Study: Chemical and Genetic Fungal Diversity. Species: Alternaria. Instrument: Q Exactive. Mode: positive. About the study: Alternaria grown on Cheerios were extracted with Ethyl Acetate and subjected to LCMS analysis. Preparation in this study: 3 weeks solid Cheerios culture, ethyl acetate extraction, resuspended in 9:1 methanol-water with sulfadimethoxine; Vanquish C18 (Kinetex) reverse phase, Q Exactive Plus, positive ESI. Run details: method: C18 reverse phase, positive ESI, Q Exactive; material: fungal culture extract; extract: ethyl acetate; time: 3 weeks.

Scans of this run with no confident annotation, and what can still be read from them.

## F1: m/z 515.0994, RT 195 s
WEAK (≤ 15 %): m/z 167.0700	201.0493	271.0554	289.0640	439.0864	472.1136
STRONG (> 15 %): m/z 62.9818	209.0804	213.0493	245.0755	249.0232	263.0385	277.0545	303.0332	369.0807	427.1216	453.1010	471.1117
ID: Fragments with one fitting formula: 167.0700 C9H11O3+.

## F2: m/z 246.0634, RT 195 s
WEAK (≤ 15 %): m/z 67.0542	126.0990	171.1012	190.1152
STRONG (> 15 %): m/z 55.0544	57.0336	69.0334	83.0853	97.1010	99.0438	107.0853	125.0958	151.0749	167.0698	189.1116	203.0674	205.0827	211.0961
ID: Fragments with one fitting formula: 171.1012 C9H15O3+, 99.0438 C5H7O2+, 97.1010 C7H13+, 83.0853 C6H11+, 69.0334 C4H5O+, 67.0542 C5H7+, 57.0336 C3H5O+, 55.0544 C4H7+.

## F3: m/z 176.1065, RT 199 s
WEAK (≤ 15 %): m/z 69.0334 [C4H5O+]	84.0441 [C4H6NO+]	103.0539 [C8H7+]	105.0696 [C8H9+]	107.0852 [C8H11+]	121.0644 [C8H9O+]	131.0851 [C10H11+]	135.0438	135.0802 [C9H11O+]	158.0958 [C11H12N+]	159.0436	159.0799 [C11H11O+]
STRONG (> 15 %): m/z 72.0442 [C3H6NO+]	91.0539 [C7H7+]	117.0695 [C9H9+]	133.0644 [C9H9O+]	149.0592	176.1063 [precursor]
ID: Composition C11H14NO+; not identified further. (p = 0.94)

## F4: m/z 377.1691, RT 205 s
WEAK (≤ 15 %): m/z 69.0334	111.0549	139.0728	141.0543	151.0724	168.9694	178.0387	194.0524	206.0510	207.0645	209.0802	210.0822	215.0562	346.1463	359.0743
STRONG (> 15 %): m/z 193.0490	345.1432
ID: Losses from the precursor: CH4O to 345.1432. Fragments with one fitting formula: 111.0549 C5H7N2O+. Formula candidates: C19H25N2O6+ (70% of fragment height).

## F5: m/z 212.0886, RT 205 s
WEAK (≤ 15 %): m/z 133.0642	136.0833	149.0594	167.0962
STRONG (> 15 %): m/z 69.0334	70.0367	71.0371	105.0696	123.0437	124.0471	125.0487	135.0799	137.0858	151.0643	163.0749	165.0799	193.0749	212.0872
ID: Fragments with one fitting formula: 69.0334 C4H5O+.

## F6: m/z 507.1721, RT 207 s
WEAK (≤ 15 %): m/z 155.0464	158.0960	198.0881	229.0658	249.1066	253.0937 [C13H14N2NaO2+]	384.1192 [C22H19NNaO4+]	386.1555	403.1329	429.1407 [C23H22N2NaO5+]	448.1542	507.1728 [precursor]
STRONG (> 15 %): m/z 184.0728 [C10H11NNaO+]	228.0624 [C11H11NNaO3+]	288.0834 [C13H15NNaO5+]	385.1511 [C22H22N2NaO3+]	402.1297 [C22H21NNaO5+]	447.1511 [C23H24N2NaO6+]
ID: Ion C25H28N2NaO8+, likely [M+Na]+ of C25H28N2O8; structure open. (p = 0.82)

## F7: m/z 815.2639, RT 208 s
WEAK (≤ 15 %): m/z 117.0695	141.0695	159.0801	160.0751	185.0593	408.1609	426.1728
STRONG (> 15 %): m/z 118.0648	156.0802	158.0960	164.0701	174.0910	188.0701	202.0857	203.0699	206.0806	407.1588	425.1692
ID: Fragments with one fitting formula: 158.0960 C11H12N+, 156.0802 C11H10N+, 141.0695 C11H9+, 118.0648 C8H8N+, 117.0695 C9H9+.

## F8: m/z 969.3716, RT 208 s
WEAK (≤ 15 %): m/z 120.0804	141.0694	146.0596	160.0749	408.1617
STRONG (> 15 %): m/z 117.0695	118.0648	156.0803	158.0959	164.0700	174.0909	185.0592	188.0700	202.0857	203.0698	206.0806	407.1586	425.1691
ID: Fragments with one fitting formula: 158.0959 C11H12N+, 156.0803 C11H10N+, 141.0694 C11H9+, 120.0804 C8H10N+, 118.0648 C8H8N+, 117.0695 C9H9+.

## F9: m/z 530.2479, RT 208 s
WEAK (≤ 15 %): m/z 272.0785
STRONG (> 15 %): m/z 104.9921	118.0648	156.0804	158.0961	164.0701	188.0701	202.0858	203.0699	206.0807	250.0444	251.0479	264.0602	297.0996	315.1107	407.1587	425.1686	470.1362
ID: Fragments with one fitting formula: 158.0961 C11H12N+, 156.0804 C11H10N+, 118.0648 C8H8N+.

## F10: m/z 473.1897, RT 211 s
WEAK (≤ 15 %): m/z 69.0334 [C4H5O+]	99.0438 [C5H7O2+]	123.1165 [C9H15+]	167.0334 [C8H7O4+]	176.0913 [C7H14NO4+]	191.0696 [C11H11O3+]	193.0490 [C10H9O4+]	210.0833	456.1859
STRONG (> 15 %): m/z 95.0602 [C5H7N2+]	121.0393 [C6H5N2O+]	159.0648 [C7H11O4+]	167.0698 [C9H11O3+]	171.0647 [C8H11O4+]	209.0803 [C11H13O4+]	216.1225 [C10H18NO4+]	247.1070 [C13H15N2O3+]	455.1799 [C24H27N2O7+]
ID: Best ion formula, uncertain: C24H29N2O8+. (p = 0.52)

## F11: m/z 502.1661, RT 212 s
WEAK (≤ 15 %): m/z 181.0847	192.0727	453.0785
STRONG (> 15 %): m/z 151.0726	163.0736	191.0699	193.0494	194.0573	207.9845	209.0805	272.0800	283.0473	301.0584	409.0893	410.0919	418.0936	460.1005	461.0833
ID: Unassigned.

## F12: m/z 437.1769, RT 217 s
WEAK (≤ 15 %): m/z 116.0703	151.0726	153.0879	166.0859	208.0965	247.0942 [C12H16NaO4+]	249.0727 [C11H14NaO5+]	251.1748	293.1850	357.1662 [C19H26NaO5+]	373.1614 [C19H26NaO6+]	375.1794	394.2326	395.2370	401.1575
STRONG (> 15 %): m/z 419.1665 [C20H28NaO8+]	420.1691	437.1750 [precursor]
ID: Best ion formula, uncertain: C20H30NaO9+. (p = 0.84)

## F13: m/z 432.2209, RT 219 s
STRONG (> 15 %): m/z 71.0491 [C4H7O+]	85.0645 [C5H9O+]	163.1225	167.0702 [C9H11O3+]	207.1135	209.0803 [C11H13O4+]	214.1067 [C10H16NO4+]	215.1096	287.1636 [C18H23O3+]	289.1791 [C18H25O3+]	315.1580 [C19H23O4+]	333.1689 [C19H25O5+]	351.1790 [C19H27O6+]	379.1738 [C20H27O7+]	389.1573	401.1688	413.2857	415.1844
ID: Best ion formula, uncertain: C20H34NO9+. (p = 0.81)

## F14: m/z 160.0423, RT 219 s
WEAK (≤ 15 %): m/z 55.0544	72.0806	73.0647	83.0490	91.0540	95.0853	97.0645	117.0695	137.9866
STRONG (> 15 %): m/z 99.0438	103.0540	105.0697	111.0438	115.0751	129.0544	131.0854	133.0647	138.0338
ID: Best ion formula, uncertain: C6H10NO2S+.

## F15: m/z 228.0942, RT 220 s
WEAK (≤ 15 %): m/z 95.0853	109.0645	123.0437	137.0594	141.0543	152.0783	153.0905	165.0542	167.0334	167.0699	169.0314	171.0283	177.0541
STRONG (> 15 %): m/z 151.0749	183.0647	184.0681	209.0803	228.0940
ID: Ion C11H15O5+, likely [M+H]+ of C11H14O5; structure open. What was isolated is the M+1 isotope of that ion. (p = 0.88)

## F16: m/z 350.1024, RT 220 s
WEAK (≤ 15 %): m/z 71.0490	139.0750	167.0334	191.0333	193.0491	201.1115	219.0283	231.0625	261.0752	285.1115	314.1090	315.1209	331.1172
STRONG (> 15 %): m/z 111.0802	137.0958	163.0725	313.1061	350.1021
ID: Fragments with one fitting formula: 137.0958 C9H13O+, 111.0802 C7H11O+, 71.0490 C4H7O+.

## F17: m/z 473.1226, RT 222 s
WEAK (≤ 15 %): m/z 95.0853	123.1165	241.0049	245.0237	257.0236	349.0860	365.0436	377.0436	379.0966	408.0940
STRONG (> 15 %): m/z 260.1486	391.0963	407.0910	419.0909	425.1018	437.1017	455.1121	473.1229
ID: Losses from the precursor: H2O to 455.1121, 2 H2O to 437.1017, 3 H2O to 419.0909. Fragments with one fitting formula: 123.1165 C9H15+, 95.0853 C7H11+. Formula candidates: C15H25N2O15+ (90% of fragment height).

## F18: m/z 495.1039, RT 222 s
WEAK (≤ 15 %): m/z 144.0416	151.0726	163.0725	165.0883	203.0672	209.0792	291.0839	316.0302	359.0901 [C22H15O5+]	381.0731 [C22H14NaO5+]	445.1476	450.1027	463.1568	467.1089 [C26H20NaO7+]	477.1732
STRONG (> 15 %): m/z 315.0262	449.0987 [C26H18NaO6+]	495.1055 [precursor]
ID: Best ion formula, uncertain: C27H20NaO8+. (p = 0.63)

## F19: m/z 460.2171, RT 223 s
STRONG (> 15 %): m/z 207.9849 [C5H4O9+•]	231.9848 [C7H4O9+•]	269.1527 [C18H21O2+]	287.1633 [C18H23O3+]	297.1477 [C19H21O3+]	305.1737 [C18H25O4+]	315.1580 [C19H23O4+]	333.1686 [C19H25O5+]	336.0337	337.0310	343.1526 [C20H23O5+]	349.0307	351.1798 [C19H27O6+]	361.1635 [C20H25O6+]	379.1737 [C20H27O7+]	380.1780	413.0430	417.0778
ID: Best ion formula, uncertain: C21H34NO10+. (p = 0.84)

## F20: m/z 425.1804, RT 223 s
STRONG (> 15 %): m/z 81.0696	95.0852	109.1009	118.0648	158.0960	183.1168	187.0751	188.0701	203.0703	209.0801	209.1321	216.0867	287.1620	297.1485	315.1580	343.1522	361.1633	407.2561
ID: Fragments with one fitting formula: 158.0960 C11H12N+, 118.0648 C8H8N+, 109.1009 C8H13+, 95.0852 C7H11+, 81.0696 C6H9+.

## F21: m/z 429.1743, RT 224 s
STRONG (> 15 %): m/z 71.0491 [C4H7O+]	170.1171	209.0802 [C11H13O4+]	214.1068	216.1227	219.1014 [C13H15O3+]	237.0867	245.0799	263.0905 [C14H15O5+]	271.1324 [C17H19O3+]	315.1225 [C18H19O5+]	317.1372 [C18H21O5+]	331.1537 [C19H23O5+]	333.1317 [C18H21O6+]	343.1164 [C19H19O6+]	361.1275 [C19H21O7+]	379.1360	412.2831
ID: Best ion formula, uncertain: C20H29O10+. (p = 0.60)

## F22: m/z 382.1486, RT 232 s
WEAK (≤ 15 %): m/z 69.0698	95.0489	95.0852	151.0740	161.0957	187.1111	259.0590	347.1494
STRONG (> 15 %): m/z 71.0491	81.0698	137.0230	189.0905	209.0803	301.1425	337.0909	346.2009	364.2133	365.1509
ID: Losses from the precursor: C2H7N to 337.0909. Fragments with one fitting formula: 95.0852 C7H11+, 95.0489 C6H7O+, 81.0698 C6H9+, 71.0491 C4H7O+, 69.0698 C5H9+. Formula candidates: C18H24NO8+ (73% of fragment height).

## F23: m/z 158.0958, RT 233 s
WEAK (≤ 15 %): m/z 69.0698 [C5H9+]	80.0492 [C5H6N+]	91.0540 [C7H7+]	93.0696 [C7H9+]	95.0852	97.0646	99.0438	103.0539 [C8H7+]	112.0754	115.0539 [C9H7+]	117.0696 [C9H9+]	125.0020	130.0647 [C9H8N+]	131.0851 [C10H11+]	141.0694 [C11H9+]	142.0724	143.0726 [C10H9N+•]
STRONG (> 15 %): m/z 158.0960 [precursor]
ID: Best ion formula, uncertain: C11H12N+. (p = 0.76)

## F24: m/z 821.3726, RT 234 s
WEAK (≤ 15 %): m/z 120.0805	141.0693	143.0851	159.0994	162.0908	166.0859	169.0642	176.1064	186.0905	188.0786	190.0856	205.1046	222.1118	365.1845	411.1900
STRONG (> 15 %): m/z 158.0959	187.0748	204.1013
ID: Fragments with one fitting formula: 158.0959 C11H12N+, 143.0851 C11H11+, 141.0693 C11H9+, 120.0805 C8H10N+.

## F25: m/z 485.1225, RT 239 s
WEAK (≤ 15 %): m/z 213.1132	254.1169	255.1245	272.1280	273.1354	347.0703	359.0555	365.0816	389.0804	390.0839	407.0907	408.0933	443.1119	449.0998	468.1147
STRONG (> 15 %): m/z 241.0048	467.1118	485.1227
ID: Losses from the precursor: H2O to 467.1118.
